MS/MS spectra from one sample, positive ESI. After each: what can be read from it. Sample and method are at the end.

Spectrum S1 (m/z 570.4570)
strong (>30%): 89.0602 [C4H9O2+] 133.0859
medium (5-30%): 57.0706 [C4H9+] 60.0450 69.0704 [C5H9+] 71.0862 [C5H11+] 74.0970 81.0703 [C6H9+] 85.1018 [C6H13+] 87.0444 [C4H7O2+] 95.0859 [C7H11+] 109.1015 [C8H13+] 121.1013 177.1125 [C8H17O4+]
weak (<5%): 59.0499 67.0547 83.0862 90.0634 97.1015 107.0702 107.0859 [C8H11+] 111.1171 119.0859 123.1171 134.0887 135.1175 137.1329 147.1178 151.0610 191.1785 371.2255 511.4499 551.1538
Annotation: Tentative composition C29H64NO9+. It comes off at 12.6 min.
Possible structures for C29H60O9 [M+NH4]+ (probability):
- CCCCCCCCCCCCCOCCOCCOCCOCCOCCOCCOCCOCCO, p=0.19
- none of these, p=0.81

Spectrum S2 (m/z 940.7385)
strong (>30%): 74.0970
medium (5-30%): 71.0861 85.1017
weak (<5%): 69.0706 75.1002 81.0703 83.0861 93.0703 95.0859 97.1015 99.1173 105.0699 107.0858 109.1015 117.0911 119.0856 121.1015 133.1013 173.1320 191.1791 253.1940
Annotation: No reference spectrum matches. No confident formula. Small ions: 85.1017 C6H13+, 74.0970 C4H12N+, 71.0861 C5H11+. It comes off at 12.6 min.

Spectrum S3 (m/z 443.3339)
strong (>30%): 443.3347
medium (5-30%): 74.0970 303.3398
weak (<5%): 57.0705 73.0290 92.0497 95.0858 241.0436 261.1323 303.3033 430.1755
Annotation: Composition C23H48NaO6+; not identified further. Another ion of the same compound would help confirm this. It comes off at 12.6 min.

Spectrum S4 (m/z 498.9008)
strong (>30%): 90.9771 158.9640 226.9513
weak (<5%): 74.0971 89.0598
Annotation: Probably not a sample metabolite as such: salt cluster ion, C7H3O10F6Na6+. It comes off at 12.6 min.

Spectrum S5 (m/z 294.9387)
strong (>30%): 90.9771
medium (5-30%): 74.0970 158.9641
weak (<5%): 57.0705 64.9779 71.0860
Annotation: Likely inorganic or metal-containing ion. It comes off at 12.6 min.

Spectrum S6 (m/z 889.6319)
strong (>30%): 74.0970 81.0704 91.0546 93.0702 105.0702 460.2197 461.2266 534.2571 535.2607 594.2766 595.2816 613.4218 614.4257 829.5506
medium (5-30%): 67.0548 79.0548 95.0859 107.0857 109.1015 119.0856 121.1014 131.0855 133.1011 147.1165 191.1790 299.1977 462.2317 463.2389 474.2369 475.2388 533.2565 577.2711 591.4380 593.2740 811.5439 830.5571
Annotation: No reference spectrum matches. No confident formula. Small ions: 131.0855 C10H11+, 119.0856 C9H11+, 109.1015 C8H13+, 107.0857 C8H11+, 105.0702 C8H9+, 95.0859 C7H11+, 93.0702 C7H9+, 91.0546 C7H7+, 81.0704 C6H9+, 79.0548 C6H7+, 74.0970 C4H12N+, 67.0548 C5H7+. Commonly read as 91.0546 (benzyl or tropylium), though other structures fit. It comes off at 12.7 min.

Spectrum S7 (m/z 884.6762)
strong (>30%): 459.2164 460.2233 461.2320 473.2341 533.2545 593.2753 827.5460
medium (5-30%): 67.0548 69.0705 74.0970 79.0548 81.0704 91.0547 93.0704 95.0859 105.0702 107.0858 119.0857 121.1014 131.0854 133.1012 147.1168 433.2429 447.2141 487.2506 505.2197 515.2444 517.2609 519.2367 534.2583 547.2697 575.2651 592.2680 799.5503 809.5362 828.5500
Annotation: Composition C57H90NO6+; not identified further. A better scan would help confirm this. It comes off at 12.7 min.

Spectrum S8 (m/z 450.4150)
strong (>30%): 74.0970 89.0601
medium (5-30%): 57.0706 [C4H9+] 69.0704 [C5H9+] 71.0861 [C5H11+] 75.1002 81.0701 [C6H9+] 83.0862 [C6H11+] 95.0861 [C7H11+] 109.1013 [C8H13+] 119.0858 [C9H11+] 131.0854 [C10H11+] 133.0857 135.1172 [C10H15+] 157.1014 239.1485 450.4085
weak (<5%): 55.0549 58.0659 60.0450 85.1015 [C6H13+] 97.1017 [C7H13+] 107.0862 [C8H11+] 121.1013 171.1181 177.1125 226.2538 248.8672 348.2435 393.3506 394.4425 410.3787
Annotation: Tentative composition C25H56NO5+. It comes off at 12.7 min.

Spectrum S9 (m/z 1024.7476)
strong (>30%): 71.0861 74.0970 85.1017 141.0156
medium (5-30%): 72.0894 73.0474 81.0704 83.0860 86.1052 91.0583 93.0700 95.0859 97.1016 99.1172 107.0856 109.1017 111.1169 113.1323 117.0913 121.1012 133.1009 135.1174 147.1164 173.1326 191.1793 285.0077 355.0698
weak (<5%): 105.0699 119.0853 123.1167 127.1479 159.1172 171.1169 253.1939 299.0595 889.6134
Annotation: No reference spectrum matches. No confident formula. Small ions: 173.1326 C13H17+, 135.1174 C10H15+, 117.0913 C6H13O2+, 113.1323 C8H17+, 111.1169 C8H15+, 109.1017 C8H13+, 107.0856 C8H11+, 99.1172 C7H15+, 97.1016 C7H13+, 95.0859 C7H11+, 93.0700 C7H9+, 85.1017 C6H13+, 83.0860 C6H11+, 81.0704 C6H9+, 74.0970 C4H12N+, 71.0861 C5H11+. It comes off at 12.7 min.

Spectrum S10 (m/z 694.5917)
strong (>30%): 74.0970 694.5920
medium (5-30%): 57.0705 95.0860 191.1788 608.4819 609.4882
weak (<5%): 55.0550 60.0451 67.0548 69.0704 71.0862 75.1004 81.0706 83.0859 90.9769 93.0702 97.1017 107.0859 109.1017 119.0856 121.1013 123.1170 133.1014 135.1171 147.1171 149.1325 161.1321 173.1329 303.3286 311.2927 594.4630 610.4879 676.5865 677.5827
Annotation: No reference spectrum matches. Candidate ion formulas, none certain: C49H76NO+ (score 0.15, explains 48%). Small ions: 109.1017 C8H13+, 95.0860 C7H11+, 83.0859 C6H11+, 74.0970 C4H12N+, 69.0704 C5H9+. It comes off at 12.7 min.

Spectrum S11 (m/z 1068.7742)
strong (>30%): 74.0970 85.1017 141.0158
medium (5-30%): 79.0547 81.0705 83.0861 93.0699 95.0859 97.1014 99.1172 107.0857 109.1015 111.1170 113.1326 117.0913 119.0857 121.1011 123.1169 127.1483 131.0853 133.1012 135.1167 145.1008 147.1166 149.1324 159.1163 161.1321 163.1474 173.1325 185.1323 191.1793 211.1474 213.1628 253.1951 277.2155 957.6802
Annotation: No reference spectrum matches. No confident formula. Small ions: 173.1325 C13H17+, 149.1324 C11H17+, 135.1167 C10H15+, 127.1483 C9H19+, 123.1169 C9H15+, 119.0857 C9H11+, 117.0913 C6H13O2+, 113.1326 C8H17+, 111.1170 C8H15+, 109.1015 C8H13+, 107.0857 C8H11+, 99.1172 C7H15+, 97.1014 C7H13+, 95.0859 C7H11+, 93.0699 C7H9+, 85.1017 C6H13+, 83.0861 C6H11+, 81.0705 C6H9+, 79.0547 C6H7+, 74.0970 C4H12N+. It comes off at 12.7 min.

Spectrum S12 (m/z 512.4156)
strong (>30%): 89.0602 [C4H9O2+] 133.0860
medium (5-30%): 57.0704 [C4H9+] 71.0861 [C5H11+] 74.0971 90.9767 177.1118 [C8H17O4+] 256.2621 283.2627 327.2000 512.4194 [C26H58NO8+ precursor]
weak (<5%): 60.0451 64.9778 73.0651 87.0446 [C4H7O2+] 90.0631 93.0704 95.0852 97.1012 107.0857 [C8H11+] 109.1009 111.0077 130.0864 134.0886 145.1008 212.8739
Annotation: [M+NH4]+ of C26H54O8; a weak lead is Dodecylheptaglycol, CCCCCCCCCCCCOCCOCCOCCOCCOCCOCCOCCO or something close to it. Class: Organooxygen compounds. It comes off at 12.7 min.
Possible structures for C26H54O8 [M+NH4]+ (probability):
- Dodecylheptaglycol, CCCCCCCCCCCCOCCOCCOCCOCCOCCOCCOCCO, p=0.57
- none of these, p=0.43

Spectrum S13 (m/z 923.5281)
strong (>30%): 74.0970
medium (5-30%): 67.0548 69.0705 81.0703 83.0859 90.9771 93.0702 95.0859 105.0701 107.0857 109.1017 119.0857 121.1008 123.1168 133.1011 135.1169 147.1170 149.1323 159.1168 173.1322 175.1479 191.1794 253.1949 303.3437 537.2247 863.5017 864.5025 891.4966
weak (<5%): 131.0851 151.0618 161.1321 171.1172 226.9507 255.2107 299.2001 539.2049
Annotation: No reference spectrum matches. No confident formula. Small ions: 159.1168 C12H15+, 149.1323 C11H17+, 147.1170 C11H15+, 135.1169 C10H15+, 123.1168 C9H15+, 119.0857 C9H11+, 109.1017 C8H13+, 107.0857 C8H11+, 105.0701 C8H9+, 95.0859 C7H11+, 93.0702 C7H9+, 83.0859 C6H11+, 81.0703 C6H9+, 74.0970 C4H12N+, 69.0705 C5H9+, 67.0548 C5H7+. It comes off at 12.7 min.

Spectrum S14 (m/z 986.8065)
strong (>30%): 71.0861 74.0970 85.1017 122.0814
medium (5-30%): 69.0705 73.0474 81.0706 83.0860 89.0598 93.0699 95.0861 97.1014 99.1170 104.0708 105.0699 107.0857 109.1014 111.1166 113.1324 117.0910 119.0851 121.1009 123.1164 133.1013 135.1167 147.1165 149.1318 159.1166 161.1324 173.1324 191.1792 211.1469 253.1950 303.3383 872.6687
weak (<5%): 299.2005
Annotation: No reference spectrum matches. No confident formula. Small ions: 173.1324 C13H17+, 161.1324 C12H17+, 135.1167 C10H15+, 122.0814 C4H12NO3+, 117.0910 C6H13O2+, 113.1324 C8H17+, 109.1014 C8H13+, 107.0857 C8H11+, 105.0699 C8H9+, 104.0708 C4H10NO2+, 99.1170 C7H15+, 97.1014 C7H13+, 95.0861 C7H11+, 93.0699 C7H9+, 89.0598 C4H9O2+, 85.1017 C6H13+, 83.0860 C6H11+, 74.0970 C4H12N+, 71.0861 C5H11+, 69.0705 C5H9+. It comes off at 12.7 min.

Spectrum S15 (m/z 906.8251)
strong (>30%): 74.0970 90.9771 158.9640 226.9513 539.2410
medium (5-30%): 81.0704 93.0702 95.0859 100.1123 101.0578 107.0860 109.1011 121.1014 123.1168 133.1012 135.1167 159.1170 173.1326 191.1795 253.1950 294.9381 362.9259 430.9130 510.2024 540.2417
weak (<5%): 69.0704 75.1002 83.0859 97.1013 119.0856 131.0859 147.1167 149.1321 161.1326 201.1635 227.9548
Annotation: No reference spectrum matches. No confident formula. Small ions: 173.1326 C13H17+, 159.1170 C12H15+, 135.1167 C10H15+, 123.1168 C9H15+, 109.1011 C8H13+, 107.0860 C8H11+, 100.1123 C6H14N+, 95.0859 C7H11+, 93.0702 C7H9+, 81.0704 C6H9+, 74.0970 C4H12N+. It comes off at 12.7 min.

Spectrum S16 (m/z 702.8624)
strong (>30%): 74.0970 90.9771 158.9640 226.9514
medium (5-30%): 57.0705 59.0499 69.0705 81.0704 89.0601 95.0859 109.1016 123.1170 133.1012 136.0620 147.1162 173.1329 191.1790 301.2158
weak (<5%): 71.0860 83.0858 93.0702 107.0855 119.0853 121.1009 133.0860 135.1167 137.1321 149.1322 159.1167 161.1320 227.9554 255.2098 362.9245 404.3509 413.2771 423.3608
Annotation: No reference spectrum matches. No confident formula. Small ions: 173.1329 C13H17+, 136.0620 C5H6N5+, 123.1170 C9H15+, 109.1016 C8H13+, 95.0859 C7H11+, 89.0601 C4H9O2+, 81.0704 C6H9+, 74.0970 C4H12N+, 69.0705 C5H9+. It comes off at 12.7 min.

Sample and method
Source given for the study: environmental samples
Instrument: Q Exactive HF
Preparation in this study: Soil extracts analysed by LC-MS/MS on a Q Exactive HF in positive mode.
Sample metadata: setting: forest; material: forest soil; method: positive mode LC-MS/MS, Q Exactive HF
Title: Tuebingen Forest Soil Meta-Metabolome
Accession: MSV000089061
